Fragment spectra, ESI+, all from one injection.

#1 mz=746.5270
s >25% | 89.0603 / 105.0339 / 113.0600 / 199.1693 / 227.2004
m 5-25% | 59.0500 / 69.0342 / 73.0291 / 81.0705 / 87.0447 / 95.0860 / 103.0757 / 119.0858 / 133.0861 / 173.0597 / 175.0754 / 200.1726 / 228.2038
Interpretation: By mass alone: 89.0603 C4H9O2+, 87.0447 C4H7O2+, 81.0705 C6H9+, 73.0291 C3H5O2+, 59.0500 C3H7O+. Formula candidates: C40H77NO9P+, score 0.08. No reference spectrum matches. Observed at 24.7 min.

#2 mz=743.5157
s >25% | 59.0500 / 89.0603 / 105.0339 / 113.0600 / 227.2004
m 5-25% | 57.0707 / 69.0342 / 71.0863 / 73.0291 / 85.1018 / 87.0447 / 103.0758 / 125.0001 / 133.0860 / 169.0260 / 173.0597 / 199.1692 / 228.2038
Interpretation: [M+H]+ of C37H74O14; a weak lead is CCCCCCCCCCCC(=O)OCCOCCOCCOCCOCCOCCOCCOCCOCCOCCOCCOCCOC or something close to it. Estimated probability 0.58. Observed at 24.7 min.
Structure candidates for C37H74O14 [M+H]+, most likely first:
- CCCCCCCCCCCC(=O)OCCOCCOCCOCCOCCOCCOCCOCCOCCOCCOCCOCCOC 0.58
- none of these 0.42
Peaks:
- 227.2004 = C14H27O2+
- 199.1692 = C12H23O2+
- 113.0600 = C6H9O2+
- 105.0339 = C7H5O+
- 103.0758 = C5H11O2+
- 89.0603 = C4H9O2+
- 87.0447 = C4H7O2+
- 85.1018 = C6H13+
- 73.0291 = C3H5O2+
- 71.0863 = C5H11+
- 69.0342 = C4H5O+
- 59.0500 = C3H7O+
- 57.0707 = C4H9+

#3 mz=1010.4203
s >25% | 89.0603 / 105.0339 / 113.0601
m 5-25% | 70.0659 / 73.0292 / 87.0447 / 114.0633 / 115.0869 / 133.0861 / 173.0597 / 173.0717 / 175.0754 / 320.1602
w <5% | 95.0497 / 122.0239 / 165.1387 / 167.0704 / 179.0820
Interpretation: By mass alone: 115.0869 C5H11N2O+, 89.0603 C4H9O2+, 87.0447 C4H7O2+, 73.0292 C3H5O2+, 70.0659 C4H8N+. No formula scored well. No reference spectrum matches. Observed at 24.7 min.

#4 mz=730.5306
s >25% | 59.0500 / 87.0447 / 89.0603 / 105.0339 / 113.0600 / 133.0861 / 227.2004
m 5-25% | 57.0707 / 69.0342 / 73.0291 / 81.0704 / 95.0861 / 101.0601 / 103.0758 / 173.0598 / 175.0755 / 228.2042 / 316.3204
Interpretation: Tentative composition C36H76NO13+. Estimated probability 0.51. Observed at 24.7 min.
Structure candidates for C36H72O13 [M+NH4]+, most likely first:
- CCCCCCCCCCCC(=O)OCCOCCOCCOCCOCCOCCOCCOCCOCCOCCOCCOCC 0.13
- none of these 0.87
Peaks:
- 316.3204 = C19H42NO2+
- 227.2004 = C14H27O2+
- 175.0755 = C11H11O2+
- 113.0600 = C6H9O2+
- 105.0339 = C7H5O+
- 103.0758 = C5H11O2+
- 101.0601 = C5H9O2+
- 95.0861 = C7H11+
- 89.0603 = C4H9O2+
- 87.0447 = C4H7O2+
- 81.0704 = C6H9+
- 73.0291 = C3H5O2+
- 69.0342 = C4H5O+
- 59.0500 = C3H7O+
- 57.0707 = C4H9+

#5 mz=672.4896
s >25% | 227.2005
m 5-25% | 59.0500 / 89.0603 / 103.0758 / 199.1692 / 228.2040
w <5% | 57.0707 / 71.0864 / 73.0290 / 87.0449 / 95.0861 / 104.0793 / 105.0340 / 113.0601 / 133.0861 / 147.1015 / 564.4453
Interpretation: [M+NH4]+ of C33H66O12; probably CCCCCCCCCCCC(=O)OCCOCCOCCOCCOCCOCCOCCOCCOCCOCCOC or a near isomer. Estimated probability 0.71. Observed at 24.7 min.
Structure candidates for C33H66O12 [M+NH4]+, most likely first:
- CCCCCCCCCCCC(=O)OCCOCCOCCOCCOCCOCCOCCOCCOCCOCCOC 0.71
- none of these 0.29
Peaks:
- 227.2005 = C14H27O2+
- 199.1692 = C12H23O2+
- 103.0758 = C5H11O2+
- 89.0603 = C4H9O2+
- 59.0500 = C3H7O+

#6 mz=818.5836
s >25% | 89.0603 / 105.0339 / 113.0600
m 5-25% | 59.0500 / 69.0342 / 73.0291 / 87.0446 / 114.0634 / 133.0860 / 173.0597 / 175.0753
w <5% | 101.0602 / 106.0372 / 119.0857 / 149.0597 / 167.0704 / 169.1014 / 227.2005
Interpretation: Tentative composition C40H84NO15+. The call may need more than this one scan. Estimated probability 0.50. Observed at 24.7 min.
Structure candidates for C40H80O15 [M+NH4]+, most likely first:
- CCCCCCCCCCCCCC(=O)OCCOCCOCCOCCOCCOCCOCCOCCOCCOCCOCCOCCOCCO 0.35
- none of these 0.65
Peaks:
- 227.2005 = C14H27O2+
- 175.0753 = C11H11O2+
- 167.0704 = C9H11O3+
- 113.0600 = C6H9O2+
- 105.0339 = C7H5O+
- 89.0603 = C4H9O2+
- 87.0446 = C4H7O2+
- 73.0291 = C3H5O2+
- 69.0342 = C4H5O+
- 59.0500 = C3H7O+

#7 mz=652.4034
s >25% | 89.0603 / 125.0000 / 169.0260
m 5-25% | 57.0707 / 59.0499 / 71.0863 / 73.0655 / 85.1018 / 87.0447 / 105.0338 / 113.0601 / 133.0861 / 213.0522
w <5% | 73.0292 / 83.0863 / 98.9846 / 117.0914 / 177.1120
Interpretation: Tentative composition C30H63KNO11+. Another ion of the same compound would help confirm this. Estimated probability 0.68. Observed at 24.7 min.
Peaks:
- 213.0522 = C8H14KO4+
- 169.0260 = C6H10KO3+
- 125.0000 = C4H6KO2+
- 117.0914 = C6H13O2+
- 113.0601 = C6H9O2+
- 105.0338 = C7H5O+
- 98.9846 = C2H4KO2+
- 89.0603 = C4H9O2+
- 87.0447 = C4H7O2+
- 85.1018 = C6H13+
- 73.0655 = C4H9O+
- 73.0292 = C3H5O2+
- 71.0863 = C5H11+
- 59.0499 = C3H7O+
- 57.0707 = C4H9+

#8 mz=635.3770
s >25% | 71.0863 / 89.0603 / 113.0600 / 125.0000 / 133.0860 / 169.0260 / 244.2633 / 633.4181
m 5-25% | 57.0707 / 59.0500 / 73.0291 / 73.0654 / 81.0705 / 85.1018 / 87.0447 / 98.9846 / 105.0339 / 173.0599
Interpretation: [M+K]+ of C30H60O11; a weak lead is CCCCCCCCCCCC(=O)OCCOCCOCCOCCOCCOCCOCCOCCOCCO or something close to it. Another ion of the same compound would help confirm this. Estimated probability 0.51. Observed at 24.7 min.
Peaks:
- 169.0260 = C6H10KO3+
- 125.0000 = C4H6KO2+
- 113.0600 = C6H9O2+
- 105.0339 = C7H5O+
- 98.9846 = C2H4KO2+
- 89.0603 = C4H9O2+
- 87.0447 = C4H7O2+
- 85.1018 = C6H13+
- 81.0705 = C6H9+
- 73.0654 = C4H9O+
- 73.0291 = C3H5O2+
- 71.0863 = C5H11+
- 59.0500 = C3H7O+
- 57.0707 = C4H9+

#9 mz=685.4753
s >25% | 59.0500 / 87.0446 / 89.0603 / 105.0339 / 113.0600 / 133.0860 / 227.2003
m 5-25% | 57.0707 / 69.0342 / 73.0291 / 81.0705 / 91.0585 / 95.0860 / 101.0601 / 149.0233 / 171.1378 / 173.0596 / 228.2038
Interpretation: Tentative composition C34H69O13+. Estimated probability 0.78. Observed at 24.7 min.
Peaks:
- 227.2003 = C14H27O2+
- 171.1378 = C10H19O2+
- 113.0600 = C6H9O2+
- 105.0339 = C7H5O+
- 101.0601 = C5H9O2+
- 95.0860 = C7H11+
- 89.0603 = C4H9O2+
- 87.0446 = C4H7O2+
- 81.0705 = C6H9+
- 73.0291 = C3H5O2+
- 69.0342 = C4H5O+
- 59.0500 = C3H7O+
- 57.0707 = C4H9+

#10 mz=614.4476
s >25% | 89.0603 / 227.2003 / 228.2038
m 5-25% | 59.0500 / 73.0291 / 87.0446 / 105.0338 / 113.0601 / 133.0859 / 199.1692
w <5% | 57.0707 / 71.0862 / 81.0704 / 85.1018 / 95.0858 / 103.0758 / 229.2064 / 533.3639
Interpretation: [M+NH4]+ of C30H60O11; a weak lead is CCCCCCCCCCCC(=O)OCCOCCOCCOCCOCCOCCOCCOCCOCCO or something close to it. Estimated probability 0.52. Observed at 24.7 min.
Structure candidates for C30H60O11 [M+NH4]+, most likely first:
- CCCCCCCCCCCC(=O)OCCOCCOCCOCCOCCOCCOCCOCCOCCO 0.36
- none of these 0.64
Peaks:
- 227.2003 = C14H27O2+
- 199.1692 = C12H23O2+
- 113.0601 = C6H9O2+
- 105.0338 = C7H5O+
- 103.0758 = C5H11O2+
- 89.0603 = C4H9O2+
- 87.0446 = C4H7O2+
- 73.0291 = C3H5O2+
- 59.0500 = C3H7O+

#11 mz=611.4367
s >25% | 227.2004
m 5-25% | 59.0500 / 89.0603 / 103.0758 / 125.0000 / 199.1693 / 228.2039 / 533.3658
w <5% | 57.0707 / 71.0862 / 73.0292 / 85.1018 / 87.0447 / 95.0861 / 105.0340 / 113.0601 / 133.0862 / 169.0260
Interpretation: [M+H]+ of C31H62O11; a weak lead is CCCCCCCCCCCC(=O)OCCOCCOCCOCCOCCOCCOCCOCCOCCOC or something close to it. Estimated probability 0.70. Observed at 24.7 min.
Structure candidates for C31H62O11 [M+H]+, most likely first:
- CCCCCCCCCCCC(=O)OCCOCCOCCOCCOCCOCCOCCOCCOCCOC 0.70
- none of these 0.30
Peaks:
- 533.3658 = C28H53O9+ (loss of C3H10O2)
- 227.2004 = C14H27O2+
- 199.1693 = C12H23O2+
- 113.0601 = C6H9O2+
- 103.0758 = C5H11O2+
- 89.0603 = C4H9O2+
- 59.0500 = C3H7O+
- 57.0707 = C4H9+

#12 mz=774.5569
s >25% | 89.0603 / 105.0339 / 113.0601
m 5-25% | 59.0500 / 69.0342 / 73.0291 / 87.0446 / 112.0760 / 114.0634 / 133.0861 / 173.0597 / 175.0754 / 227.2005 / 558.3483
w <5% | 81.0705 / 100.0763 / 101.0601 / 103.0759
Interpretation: By mass alone: 89.0603 C4H9O2+, 87.0446 C4H7O2+, 73.0291 C3H5O2+, 59.0500 C3H7O+. No formula scored well. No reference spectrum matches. Observed at 24.7 min.

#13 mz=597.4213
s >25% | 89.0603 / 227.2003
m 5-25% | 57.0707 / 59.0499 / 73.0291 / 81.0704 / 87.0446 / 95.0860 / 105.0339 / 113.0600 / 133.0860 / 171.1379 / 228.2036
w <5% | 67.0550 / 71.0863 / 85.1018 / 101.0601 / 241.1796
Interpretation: Tentative composition C30H61O11+. Estimated probability 0.68. Observed at 24.7 min.
Structure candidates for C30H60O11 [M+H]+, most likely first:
- CCCCCCCCCCCC(=O)OCCOCCOCCOCCOCCOCCOCCOCCOCCO 0.28
- none of these 0.72
Peaks:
- 241.1796 = C14H25O3+
- 227.2003 = C14H27O2+
- 171.1379 = C10H19O2+
- 113.0600 = C6H9O2+
- 105.0339 = C7H5O+
- 95.0860 = C7H11+
- 89.0603 = C4H9O2+
- 87.0446 = C4H7O2+
- 81.0704 = C6H9+
- 73.0291 = C3H5O2+
- 71.0863 = C5H11+
- 67.0550 = C5H7+
- 59.0499 = C3H7O+
- 57.0707 = C4H9+

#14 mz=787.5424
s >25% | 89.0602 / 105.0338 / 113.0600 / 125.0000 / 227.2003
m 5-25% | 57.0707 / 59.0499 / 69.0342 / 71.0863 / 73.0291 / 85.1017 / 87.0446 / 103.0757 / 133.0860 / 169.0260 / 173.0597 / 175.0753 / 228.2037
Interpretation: Tentative composition C39H79O15+. Another ion of the same compound would help confirm this. Estimated probability 0.74. Observed at 24.7 min.
Peaks:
- 227.2003 = C14H27O2+
- 175.0753 = C11H11O2+
- 113.0600 = C6H9O2+
- 105.0338 = C7H5O+
- 103.0757 = C5H11O2+
- 89.0602 = C4H9O2+
- 87.0446 = C4H7O2+
- 85.1017 = C6H13+
- 73.0291 = C3H5O2+
- 71.0863 = C5H11+
- 69.0342 = C4H5O+
- 59.0499 = C3H7O+
- 57.0707 = C4H9+

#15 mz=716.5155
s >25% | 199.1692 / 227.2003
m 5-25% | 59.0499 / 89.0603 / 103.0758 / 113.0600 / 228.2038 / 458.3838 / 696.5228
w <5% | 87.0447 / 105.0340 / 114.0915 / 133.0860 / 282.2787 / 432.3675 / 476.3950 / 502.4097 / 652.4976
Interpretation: [M+NH4]+ of C35H70O13; a weak lead is CCCCCCCCCCCC(=O)OCCOCCOCCOCCOCCOCCOCCOCCOCCOCCOCCOC or something close to it. Estimated probability 0.60. Observed at 24.7 min.
Structure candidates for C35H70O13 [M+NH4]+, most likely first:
- CCCCCCCCCCCC(=O)OCCOCCOCCOCCOCCOCCOCCOCCOCCOCCOCCOC 0.60
- none of these 0.40
Peaks:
- 227.2003 = C14H27O2+
- 199.1692 = C12H23O2+
- 113.0600 = C6H9O2+
- 103.0758 = C5H11O2+
- 89.0603 = C4H9O2+
- 59.0499 = C3H7O+

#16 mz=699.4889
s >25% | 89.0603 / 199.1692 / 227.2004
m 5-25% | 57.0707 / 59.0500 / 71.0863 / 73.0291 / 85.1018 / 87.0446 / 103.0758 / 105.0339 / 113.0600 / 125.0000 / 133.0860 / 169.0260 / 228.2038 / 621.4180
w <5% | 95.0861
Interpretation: [M+H]+ of C35H70O13; a weak lead is CCCCCCCCCCCC(=O)OCCOCCOCCOCCOCCOCCOCCOCCOCCOCCOCCOC or something close to it. Estimated probability 0.65. Observed at 24.7 min.
Structure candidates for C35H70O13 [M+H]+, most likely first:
- CCCCCCCCCCCC(=O)OCCOCCOCCOCCOCCOCCOCCOCCOCCOCCOCCOC 0.65
- none of these 0.35
Peaks:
- 621.4180 = C32H61O11+ (loss of C3H10O2)
- 227.2004 = C14H27O2+
- 199.1692 = C12H23O2+
- 113.0600 = C6H9O2+
- 105.0339 = C7H5O+
- 103.0758 = C5H11O2+
- 89.0603 = C4H9O2+
- 87.0446 = C4H7O2+
- 85.1018 = C6H13+
- 73.0291 = C3H5O2+
- 71.0863 = C5H11+
- 59.0500 = C3H7O+
- 57.0707 = C4H9+

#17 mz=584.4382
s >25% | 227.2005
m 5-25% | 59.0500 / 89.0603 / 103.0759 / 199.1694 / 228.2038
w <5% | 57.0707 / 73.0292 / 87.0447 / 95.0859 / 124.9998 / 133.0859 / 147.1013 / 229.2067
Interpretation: [M+NH4]+ of C29H58O10; probably CCCCCCCCCCCC(=O)OCCOCCOCCOCCOCCOCCOCCOCCOC or a near isomer. Estimated probability 0.73. Observed at 24.8 min.
Structure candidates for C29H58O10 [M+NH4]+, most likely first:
- CCCCCCCCCCCC(=O)OCCOCCOCCOCCOCCOCCOCCOCCOC 0.73
- none of these 0.27
Peaks:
- 227.2005 = C14H27O2+
- 199.1694 = C12H23O2+
- 103.0759 = C5H11O2+
- 89.0603 = C4H9O2+
- 59.0500 = C3H7O+

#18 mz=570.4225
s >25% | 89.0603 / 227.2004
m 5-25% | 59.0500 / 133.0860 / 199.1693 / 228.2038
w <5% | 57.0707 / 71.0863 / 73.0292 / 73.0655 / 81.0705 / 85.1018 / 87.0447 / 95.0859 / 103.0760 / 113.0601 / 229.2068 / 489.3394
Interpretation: [M+NH4]+ of C28H56O10; a weak lead is CCCCCCCCCCCC(=O)OCCOCCOCCOCCOCCOCCOCCOCCO or something close to it. Class: Fatty Acyls. Estimated probability 0.52. Observed at 24.8 min.
Structure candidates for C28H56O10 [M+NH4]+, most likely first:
- CCCCCCCCCCCC(=O)OCCOCCOCCOCCOCCOCCOCCOCCO 0.46
- none of these 0.54
Peaks:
- 489.3394 = C26H49O8+ (loss of C2H11NO2)
- 227.2004 = C14H27O2+
- 199.1693 = C12H23O2+
- 113.0601 = C6H9O2+
- 89.0603 = C4H9O2+
- 87.0447 = C4H7O2+
- 59.0500 = C3H7O+

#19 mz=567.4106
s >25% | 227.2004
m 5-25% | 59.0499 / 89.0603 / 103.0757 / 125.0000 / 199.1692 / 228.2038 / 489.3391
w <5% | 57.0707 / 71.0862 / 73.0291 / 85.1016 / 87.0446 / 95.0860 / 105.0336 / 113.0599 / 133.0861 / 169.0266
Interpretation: Likely formula C29H58O10 ([M+H]+, ion C29H59O10+). Estimated probability 0.81. Observed at 24.8 min.
Structure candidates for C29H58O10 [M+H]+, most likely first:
- CCCCCCCCCCCC(=O)OCCOCCOCCOCCOCCOCCOCCOCCOC 0.55
- none of these 0.45
Peaks:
- 489.3391 = C26H49O8+ (loss of C3H10O2)
- 227.2004 = C14H27O2+
- 199.1692 = C12H23O2+
- 103.0757 = C5H11O2+
- 89.0603 = C4H9O2+
- 73.0291 = C3H5O2+
- 59.0499 = C3H7O+
- 57.0707 = C4H9+

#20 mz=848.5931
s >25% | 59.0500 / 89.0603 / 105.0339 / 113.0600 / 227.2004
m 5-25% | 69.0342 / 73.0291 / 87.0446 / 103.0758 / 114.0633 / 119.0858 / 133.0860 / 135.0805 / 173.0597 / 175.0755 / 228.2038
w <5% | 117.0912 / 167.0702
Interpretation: Tentative composition C41H86NO16+. Estimated probability 0.68. Observed at 24.8 min.
Structure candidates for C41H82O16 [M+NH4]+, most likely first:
- CCCCCCCCCCCC(=O)OCCOCCOCCOCCOCCOCCOCCOCCOCCOCCOCCOCCOCCOCCOC 0.51
- none of these 0.49
Peaks:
- 227.2004 = C14H27O2+
- 175.0755 = C11H11O2+
- 167.0702 = C9H11O3+
- 135.0805 = C9H11O+
- 119.0858 = C9H11+
- 117.0912 = C6H13O2+
- 113.0600 = C6H9O2+
- 105.0339 = C7H5O+
- 103.0758 = C5H11O2+
- 89.0603 = C4H9O2+
- 87.0446 = C4H7O2+
- 73.0291 = C3H5O2+
- 69.0342 = C4H5O+
- 59.0500 = C3H7O+

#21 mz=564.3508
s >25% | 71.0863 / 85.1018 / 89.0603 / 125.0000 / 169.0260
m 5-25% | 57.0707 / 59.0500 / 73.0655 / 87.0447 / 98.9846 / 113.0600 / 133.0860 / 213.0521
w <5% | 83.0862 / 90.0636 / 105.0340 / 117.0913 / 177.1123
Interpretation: Likely formula C24H51O11P ([M+NH4]+, ion C24H55NO11P+). Estimated probability 0.84. Observed at 24.8 min.
Structure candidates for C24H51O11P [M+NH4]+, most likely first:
- CCCCCCCCCCOCCOCCOCCOCCOCCOCCOCCOP(=O)(O)O (in silico) 0.17
- none of these 0.83
Peaks:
- 213.0521 = C6H14O6P+
- 169.0260 = C4H10O5P+
- 125.0000 = C2H6O4P+
- 113.0600 = C6H9O2+
- 98.9846 = H4O4P+
- 89.0603 = C4H9O2+
- 87.0447 = C4H7O2+
- 85.1018 = C6H13+
- 73.0655 = C4H9O+
- 71.0863 = C5H11+
- 59.0500 = C3H7O+
- 57.0707 = C4H9+

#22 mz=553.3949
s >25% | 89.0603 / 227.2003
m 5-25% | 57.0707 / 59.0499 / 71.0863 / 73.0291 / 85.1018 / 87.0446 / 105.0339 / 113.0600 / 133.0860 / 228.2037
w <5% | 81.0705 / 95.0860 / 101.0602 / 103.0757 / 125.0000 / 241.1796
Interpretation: Tentative composition C28H57O10+. Estimated probability 0.80. Observed at 24.8 min.
Peaks:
- 241.1796 = C14H25O3+
- 227.2003 = C14H27O2+
- 113.0600 = C6H9O2+
- 105.0339 = C7H5O+
- 95.0860 = C7H11+
- 89.0603 = C4H9O2+
- 87.0446 = C4H7O2+
- 85.1018 = C6H13+
- 81.0705 = C6H9+
- 73.0291 = C3H5O2+
- 71.0863 = C5H11+
- 59.0499 = C3H7O+
- 57.0707 = C4H9+

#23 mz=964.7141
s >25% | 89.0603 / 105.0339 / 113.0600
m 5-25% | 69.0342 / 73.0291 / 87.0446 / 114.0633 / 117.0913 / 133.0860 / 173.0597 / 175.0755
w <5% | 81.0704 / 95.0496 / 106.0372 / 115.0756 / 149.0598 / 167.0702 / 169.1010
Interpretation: By mass alone: 89.0603 C4H9O2+, 87.0446 C4H7O2+, 73.0291 C3H5O2+. No formula scored well. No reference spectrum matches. Observed at 24.8 min.

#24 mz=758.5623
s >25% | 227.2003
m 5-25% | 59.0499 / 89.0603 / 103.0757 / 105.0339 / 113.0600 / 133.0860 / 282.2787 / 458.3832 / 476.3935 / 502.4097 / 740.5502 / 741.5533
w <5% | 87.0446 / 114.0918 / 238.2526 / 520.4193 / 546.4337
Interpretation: Tentative composition C38H80NO13+. Estimated probability 0.56. Observed at 24.8 min.
Peaks:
- 740.5502 = C38H78NO12+ (loss of H2O)
- 520.4193 = C28H58NO7+
- 476.3935 = C26H54NO6+
- 282.2787 = C18H36NO+
- 238.2526 = C16H32N+
- 227.2003 = C14H27O2+
- 114.0918 = C6H12NO+
- 113.0600 = C6H9O2+
- 105.0339 = C7H5O+
- 103.0757 = C5H11O2+
- 89.0603 = C4H9O2+
- 87.0446 = C4H7O2+
- 59.0499 = C3H7O+

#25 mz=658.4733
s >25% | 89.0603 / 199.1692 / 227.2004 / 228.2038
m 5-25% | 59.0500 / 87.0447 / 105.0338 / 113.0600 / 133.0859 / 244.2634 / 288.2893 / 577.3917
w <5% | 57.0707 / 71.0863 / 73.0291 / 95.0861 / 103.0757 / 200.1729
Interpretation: [M+NH4]+ of C32H64O12; a weak lead is CCCCCCCCCCCC(=O)OCCOCCOCCOCCOCCOCCOCCOCCOCCOCCO or something close to it. Estimated probability 0.52. Observed at 24.8 min.
Structure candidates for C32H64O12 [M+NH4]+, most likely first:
- CCCCCCCCCCCC(=O)OCCOCCOCCOCCOCCOCCOCCOCCOCCOCCO 0.39
- none of these 0.61
Peaks:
- 577.3917 = C30H57O10+ (loss of C2H11NO2)
- 288.2893 = C17H38NO2+
- 244.2634 = C15H34NO+
- 227.2004 = C14H27O2+
- 199.1692 = C12H23O2+
- 113.0600 = C6H9O2+
- 105.0338 = C7H5O+
- 95.0861 = C7H11+
- 89.0603 = C4H9O2+
- 87.0447 = C4H7O2+
- 73.0291 = C3H5O2+
- 71.0863 = C5H11+
- 59.0500 = C3H7O+
- 57.0707 = C4H9+

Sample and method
Sample origin: Theonella swinhoei
MS platform: Q Exactive
Study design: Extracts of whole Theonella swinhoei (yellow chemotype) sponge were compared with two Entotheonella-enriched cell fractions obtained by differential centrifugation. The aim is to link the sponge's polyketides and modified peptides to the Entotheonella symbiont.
Strain: yellow chemotype
Project: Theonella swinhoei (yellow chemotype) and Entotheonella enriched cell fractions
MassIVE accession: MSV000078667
